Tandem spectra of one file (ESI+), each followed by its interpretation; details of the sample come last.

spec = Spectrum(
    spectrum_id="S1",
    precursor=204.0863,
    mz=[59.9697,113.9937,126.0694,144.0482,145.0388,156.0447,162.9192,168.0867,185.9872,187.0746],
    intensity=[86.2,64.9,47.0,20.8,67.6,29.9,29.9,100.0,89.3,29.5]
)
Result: The ion is C8H14NO5+. A better scan would help confirm this. Much of the strong signal is not assigned to this ion. The spectrum may be mixed. Retention time: 19.8 min. Energy setting: 35.

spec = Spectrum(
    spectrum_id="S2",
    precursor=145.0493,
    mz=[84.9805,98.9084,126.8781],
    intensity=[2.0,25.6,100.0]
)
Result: The ion is C6H9O4+. A better scan would help confirm this. Much of the strong signal is not assigned to this ion. Retention time: 20.0 min. Energy setting: 35.

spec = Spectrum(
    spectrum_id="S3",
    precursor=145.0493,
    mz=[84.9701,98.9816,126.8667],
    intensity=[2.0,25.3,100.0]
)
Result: The ion is C6H9O4+. A better scan would help confirm this. Much of the strong signal is not assigned to this ion. Retention time: 19.5 min. Energy setting: 35.

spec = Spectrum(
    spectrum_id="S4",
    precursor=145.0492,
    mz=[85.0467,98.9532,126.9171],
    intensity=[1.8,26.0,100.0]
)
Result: The ion is C6H9O4+. A better scan would help confirm this. Much of the strong signal is not assigned to this ion. Retention time: 19.4 min. Energy setting: 35.

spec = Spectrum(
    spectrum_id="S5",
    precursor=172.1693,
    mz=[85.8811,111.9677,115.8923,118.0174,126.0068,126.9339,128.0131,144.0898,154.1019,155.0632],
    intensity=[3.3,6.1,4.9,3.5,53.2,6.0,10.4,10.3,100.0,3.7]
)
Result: Best ion formula, uncertain: C10H22NO+. Much of the strong signal is not assigned to this ion. Retention time: 19.4 min. Energy setting: 35.

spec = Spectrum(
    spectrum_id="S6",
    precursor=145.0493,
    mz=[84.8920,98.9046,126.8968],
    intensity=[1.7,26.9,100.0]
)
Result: Best ion formula, uncertain: C6H9O4+. Much of the strong signal is not assigned to this ion. Retention time: 19.5 min. Energy setting: 35.

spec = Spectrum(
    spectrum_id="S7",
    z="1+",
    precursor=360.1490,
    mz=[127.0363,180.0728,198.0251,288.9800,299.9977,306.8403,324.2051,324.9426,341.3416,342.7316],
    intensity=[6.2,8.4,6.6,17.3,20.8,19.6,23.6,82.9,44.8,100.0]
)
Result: Best ion formula, uncertain: C12H26NO11+. A better scan would help confirm this. Much of the strong signal is not assigned to this ion. Retention time: 19.2 min. Energy setting: 35.

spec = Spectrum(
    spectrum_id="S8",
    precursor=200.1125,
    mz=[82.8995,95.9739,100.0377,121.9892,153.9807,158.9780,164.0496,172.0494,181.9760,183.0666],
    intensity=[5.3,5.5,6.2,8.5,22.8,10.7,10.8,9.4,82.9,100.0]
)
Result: Best ion formula, uncertain: C6H18NO6+. Another ion of the same compound would help confirm this. Much of the strong signal is not assigned to this ion. Retention time: 19.0 min. Energy setting: 35.

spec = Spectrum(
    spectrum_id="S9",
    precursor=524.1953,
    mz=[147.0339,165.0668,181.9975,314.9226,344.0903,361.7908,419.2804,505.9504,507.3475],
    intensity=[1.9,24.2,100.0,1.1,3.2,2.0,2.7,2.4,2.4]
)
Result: Candidate ion formulas, none certain: C25H36NO7P2+ (72% of fragment height). Retention time: 19.6 min. Energy setting: 35.

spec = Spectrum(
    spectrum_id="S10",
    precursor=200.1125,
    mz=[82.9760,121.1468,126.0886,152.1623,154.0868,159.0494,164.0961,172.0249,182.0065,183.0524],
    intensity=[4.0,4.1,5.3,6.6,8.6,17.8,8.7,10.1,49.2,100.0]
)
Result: No annotation. Retention time: 19.8 min. Energy setting: 35.

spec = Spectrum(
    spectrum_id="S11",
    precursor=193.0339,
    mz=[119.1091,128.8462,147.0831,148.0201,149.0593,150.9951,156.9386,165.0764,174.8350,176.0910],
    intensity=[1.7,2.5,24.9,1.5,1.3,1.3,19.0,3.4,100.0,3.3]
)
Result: Best ion formula, uncertain: C6H9O7+. Another ion of the same compound would help confirm this. Much of the strong signal is not assigned to this ion. The spectrum may be mixed. Retention time: 20.8 min. Energy setting: 35.

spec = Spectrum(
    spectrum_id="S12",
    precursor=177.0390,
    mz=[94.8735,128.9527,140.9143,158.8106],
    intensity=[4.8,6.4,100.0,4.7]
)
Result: The ion is C6H9O6+. A better scan would help confirm this. Much of the strong signal is not assigned to this ion. Retention time: 18.7 min. Energy setting: 35.

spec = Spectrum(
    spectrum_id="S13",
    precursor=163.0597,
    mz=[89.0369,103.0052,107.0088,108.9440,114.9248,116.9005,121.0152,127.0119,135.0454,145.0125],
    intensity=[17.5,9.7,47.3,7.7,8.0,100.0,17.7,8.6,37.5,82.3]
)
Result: Best ion formula, uncertain: C6H11O5+. A better scan would help confirm this. Much of the strong signal is not assigned to this ion. The spectrum may be mixed. Retention time: 18.8 min. Energy setting: 35.

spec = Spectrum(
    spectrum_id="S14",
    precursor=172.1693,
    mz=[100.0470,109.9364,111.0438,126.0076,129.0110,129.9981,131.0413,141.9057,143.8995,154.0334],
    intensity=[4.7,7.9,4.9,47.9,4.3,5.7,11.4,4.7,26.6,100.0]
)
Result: Best ion formula, uncertain: C10H22NO+. Much of the strong signal is not assigned to this ion. Retention time: 20.2 min. Energy setting: 35.

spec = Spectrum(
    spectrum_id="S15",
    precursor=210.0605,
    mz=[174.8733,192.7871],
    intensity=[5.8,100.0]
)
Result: The ion is C6H12NO7+. A better scan would help confirm this. Much of the strong signal is not assigned to this ion. Retention time: 21.2 min. Energy setting: 35.

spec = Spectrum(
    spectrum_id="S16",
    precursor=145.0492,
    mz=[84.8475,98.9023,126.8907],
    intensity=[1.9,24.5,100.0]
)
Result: The ion is C6H9O4+. A better scan would help confirm this. Much of the strong signal is not assigned to this ion. Retention time: 18.9 min. Energy setting: 35.

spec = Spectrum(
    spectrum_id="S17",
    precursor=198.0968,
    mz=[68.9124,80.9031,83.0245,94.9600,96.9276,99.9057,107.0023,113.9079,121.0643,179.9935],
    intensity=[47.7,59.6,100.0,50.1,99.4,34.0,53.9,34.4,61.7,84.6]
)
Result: No confident match or formula. The spectrum may be mixed. Retention time: 19.1 min. Energy setting: 35.

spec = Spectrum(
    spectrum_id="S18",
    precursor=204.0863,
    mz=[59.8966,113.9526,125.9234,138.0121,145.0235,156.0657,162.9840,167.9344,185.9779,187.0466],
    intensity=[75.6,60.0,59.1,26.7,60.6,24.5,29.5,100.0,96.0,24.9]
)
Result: The ion is C8H14NO5+. A better scan would help confirm this. Much of the strong signal is not assigned to this ion. Retention time: 19.4 min. Energy setting: 35.

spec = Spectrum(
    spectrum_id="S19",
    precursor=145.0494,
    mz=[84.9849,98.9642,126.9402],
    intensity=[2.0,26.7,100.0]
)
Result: Best ion formula, uncertain: C6H9O4+. Much of the strong signal is not assigned to this ion. Retention time: 20.0 min. Energy setting: 35.

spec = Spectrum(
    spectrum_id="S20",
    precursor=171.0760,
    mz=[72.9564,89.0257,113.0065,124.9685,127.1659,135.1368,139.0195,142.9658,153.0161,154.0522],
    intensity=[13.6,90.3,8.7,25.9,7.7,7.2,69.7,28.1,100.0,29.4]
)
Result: Best ion formula, uncertain: C7H11N2O3+. Much of the strong signal is not assigned to this ion. The spectrum may be mixed. Retention time: 18.7 min. Energy setting: 35.

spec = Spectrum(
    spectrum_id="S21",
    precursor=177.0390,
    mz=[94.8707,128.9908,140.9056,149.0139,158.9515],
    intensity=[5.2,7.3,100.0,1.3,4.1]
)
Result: The ion is C6H9O6+. A better scan would help confirm this. Much of the strong signal is not assigned to this ion. The spectrum may be mixed. Retention time: 19.2 min. Energy setting: 35.

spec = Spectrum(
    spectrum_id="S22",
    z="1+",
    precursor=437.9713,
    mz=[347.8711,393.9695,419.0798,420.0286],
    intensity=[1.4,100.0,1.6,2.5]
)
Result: Likely inorganic or metal-containing ion. Confidence 0.65. Retention time: 20.8 min. Energy setting: 35.

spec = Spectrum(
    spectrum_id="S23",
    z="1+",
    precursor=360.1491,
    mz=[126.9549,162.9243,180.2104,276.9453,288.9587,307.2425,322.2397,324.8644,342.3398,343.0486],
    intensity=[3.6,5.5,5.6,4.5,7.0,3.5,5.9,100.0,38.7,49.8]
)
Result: Best ion formula, uncertain: C12H26NO11+. A better scan would help confirm this. Much of the strong signal is not assigned to this ion. Retention time: 20.0 min. Energy setting: 35.

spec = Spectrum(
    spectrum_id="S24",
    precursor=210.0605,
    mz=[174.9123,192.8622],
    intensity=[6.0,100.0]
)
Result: The ion is C6H12NO7+. A better scan would help confirm this. Much of the strong signal is not assigned to this ion. Retention time: 21.1 min. Energy setting: 35.

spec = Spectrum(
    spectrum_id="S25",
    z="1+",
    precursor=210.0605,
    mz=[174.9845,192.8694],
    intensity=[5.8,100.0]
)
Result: The ion is C6H12NO7+. A better scan would help confirm this. Much of the strong signal is not assigned to this ion. Retention time: 21.1 min. Energy setting: 35.

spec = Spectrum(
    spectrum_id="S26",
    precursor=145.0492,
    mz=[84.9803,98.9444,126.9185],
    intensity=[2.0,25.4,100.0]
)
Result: The ion is C6H9O4+. A better scan would help confirm this. Much of the strong signal is not assigned to this ion. The spectrum may be mixed. Retention time: 19.1 min. Energy setting: 35.

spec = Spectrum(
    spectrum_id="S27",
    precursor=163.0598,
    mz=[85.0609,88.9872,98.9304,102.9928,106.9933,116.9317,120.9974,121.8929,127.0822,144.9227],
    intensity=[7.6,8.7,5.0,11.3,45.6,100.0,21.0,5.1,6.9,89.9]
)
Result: Best ion formula, uncertain: C6H11O5+. A better scan would help confirm this. Much of the strong signal is not assigned to this ion. Retention time: 19.3 min. Energy setting: 35.

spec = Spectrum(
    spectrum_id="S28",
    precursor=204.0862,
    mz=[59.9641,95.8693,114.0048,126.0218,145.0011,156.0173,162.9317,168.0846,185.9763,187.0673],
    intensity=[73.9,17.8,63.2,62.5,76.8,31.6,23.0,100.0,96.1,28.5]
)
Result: The ion is C8H14NO5+. A better scan would help confirm this. Much of the strong signal is not assigned to this ion. Retention time: 20.2 min. Energy setting: 35.

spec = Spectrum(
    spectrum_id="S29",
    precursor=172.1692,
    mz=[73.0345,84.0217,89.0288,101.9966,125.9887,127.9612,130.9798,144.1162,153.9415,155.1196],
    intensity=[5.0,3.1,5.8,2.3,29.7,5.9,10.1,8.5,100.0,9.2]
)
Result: Best ion formula, uncertain: C10H22NO+. Much of the strong signal is not assigned to this ion. Retention time: 19.9 min. Energy setting: 35.

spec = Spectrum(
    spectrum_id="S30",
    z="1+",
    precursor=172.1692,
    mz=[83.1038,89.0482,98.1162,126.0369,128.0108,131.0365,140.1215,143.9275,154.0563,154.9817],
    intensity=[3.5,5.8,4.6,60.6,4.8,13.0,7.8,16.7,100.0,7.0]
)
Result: Best ion formula, uncertain: C10H22NO+. Much of the strong signal is not assigned to this ion. The spectrum may be mixed. Retention time: 19.0 min. Energy setting: 35.

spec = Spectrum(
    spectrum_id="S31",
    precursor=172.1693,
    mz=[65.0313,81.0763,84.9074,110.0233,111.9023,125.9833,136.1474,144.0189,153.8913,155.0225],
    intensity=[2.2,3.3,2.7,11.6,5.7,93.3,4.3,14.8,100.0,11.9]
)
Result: Best ion formula, uncertain: C10H22NO+. Much of the strong signal is not assigned to this ion. Retention time: 18.7 min. Energy setting: 35.

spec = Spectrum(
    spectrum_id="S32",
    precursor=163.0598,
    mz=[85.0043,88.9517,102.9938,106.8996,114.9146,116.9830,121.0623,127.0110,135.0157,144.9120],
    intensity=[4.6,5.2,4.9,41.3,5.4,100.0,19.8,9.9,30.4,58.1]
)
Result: Best ion formula, uncertain: C6H11O5+. A better scan would help confirm this. Much of the strong signal is not assigned to this ion. Retention time: 19.7 min. Energy setting: 35.

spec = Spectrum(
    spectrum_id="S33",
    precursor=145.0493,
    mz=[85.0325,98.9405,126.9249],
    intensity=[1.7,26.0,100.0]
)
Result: The ion is C6H9O4+. A better scan would help confirm this. Much of the strong signal is not assigned to this ion. Retention time: 19.9 min. Energy setting: 35.

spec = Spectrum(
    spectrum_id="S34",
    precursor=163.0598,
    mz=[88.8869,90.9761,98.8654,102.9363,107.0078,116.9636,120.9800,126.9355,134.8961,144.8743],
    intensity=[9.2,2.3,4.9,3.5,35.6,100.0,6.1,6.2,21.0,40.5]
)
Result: Best ion formula, uncertain: C6H11O5+. Another ion of the same compound would help confirm this. Much of the strong signal is not assigned to this ion. The spectrum may be mixed. Retention time: 20.1 min. Energy setting: 35.

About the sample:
Listed for the study as a whole: Petroselinum crispum, blank sample
Instrument: LTQ-FT (Thermo Fisher Scientific)
Sample: treatment: greenhouse grown; organism: Petroselinum crispum; tissue: shoot; cultivar: Paramount
Title: LC-MS analysis of parsley
